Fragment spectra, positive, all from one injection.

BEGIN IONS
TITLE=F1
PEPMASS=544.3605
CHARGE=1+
60.044 2 C2H6NO+
93.963 3
179.128 3 C8H19O4+
253.194 4 C19H25+
385.198 3 C21H30NaO5+
404.181 4
413.269 12
526.351 9 C30H49NNaO5+ loss of H2O
533.649 2
544.361 100 precursor
END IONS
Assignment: [M+Na]+ of C30H51NO6; probably Ile-CA, CCC(C)C(NC(=O)CCC(C)C1CCC2C3C(O)CC4CC(O)CCC4(C)C3CC(O)C12C)C(=O)O or a near isomer. Class: Steroids and steroid derivatives. Eluted at 5.2 min.
Structure candidates for C30H51NO6 [M+Na]+, most likely first: Leucocholic acid, CC(C)CC(NC(=O)CCC(C)C1CCC2C3C(O)CC4CC(O)CCC4(C)C3CC(O)C12C)C(=O)O, p=13%; Ile-CA, CCC(C)C(NC(=O)CCC(C)C1CCC2C3C(O)CC4CC(O)CCC4(C)C3CC(O)C12C)C(=O)O, p=8%; CC(CCC(=O)NCCCCCC(=O)O)C1CCC2C3C(O)CC4CC(O)CCC4(C)C3CC(O)C12C, p=6%; other, p=73%

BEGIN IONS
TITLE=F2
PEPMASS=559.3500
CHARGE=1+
86.097 9 C5H12N+
146.060 12 C9H8NO+
159.092 21 C10H11N2+ tryptophan immonium
184.074 9
188.071 100 C11H10NO2+ (*C(Cc1c[nH]c2ccccc12)C(=O)O)
205.098 41 C11H13N2O2+ (*NC(Cc1c[nH]c2ccccc12)C(=O)O)
209.132 17 C16H17+
319.243 20 C24H31+
337.253 39 C24H33O+
541.340 12
END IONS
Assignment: Likely Trp-CA, CC(CCC(=O)NC(Cc1c[nH]c2ccccc12)C(=O)O)C1CCC2C3C(O)CC4CC(O)CCC4(C)C3CC(O)C12C (C35H50N2O6, [M+H-2H2O]+). Class: Steroids and steroid derivatives. Eluted at 5.2 min.
Structure candidates for C35H50N2O6 [M+H-2H2O]+, most likely first: Trp-CA, CC(CCC(=O)NC(Cc1c[nH]c2ccccc12)C(=O)O)C1CCC2C3C(O)CC4CC(O)CCC4(C)C3CC(O)C12C, p=82%; other, p=18%

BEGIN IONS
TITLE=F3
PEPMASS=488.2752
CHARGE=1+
70.066 19 C4H8N+
80.948 8
86.097 100 C5H12N+
116.071 83 C5H10NO2+
132.102 8 C6H14NO2+
410.187 6
443.312 11
444.318 6
447.246 12
465.254 12
END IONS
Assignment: Likely formula C26H37N3O6 ([M+H]+, ion C26H38N3O6+). Class: Carboxylic acids and derivatives. A better scan would help confirm this. Eluted at 5.2 min.
Structure candidates for C26H37N3O6 [M+H]+, most likely first: CCC(C)C(NC(=O)C(=O)Cc1ccccc1)C(=O)NC(C(=O)N1CCCC1C(=O)O)C(C)CC (in silico), p=8%; CCC(C)C(NC(=O)C(CC(C)C)NC(=O)C(=O)Cc1ccccc1)C(=O)N1CCCC1C(=O)O (in silico), p=3%; other, p=89%

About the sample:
Sample origin: Mus musculus
Mass spectrometer: Q Exactive
Preparation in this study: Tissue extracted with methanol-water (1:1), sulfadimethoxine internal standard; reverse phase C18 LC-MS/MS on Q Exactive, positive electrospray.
Extract: methanol-water (1:1)
Material: jejunum
Method: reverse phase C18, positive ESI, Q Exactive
Dataset: ABX 3D Mouse Plates 1-16
MassIVE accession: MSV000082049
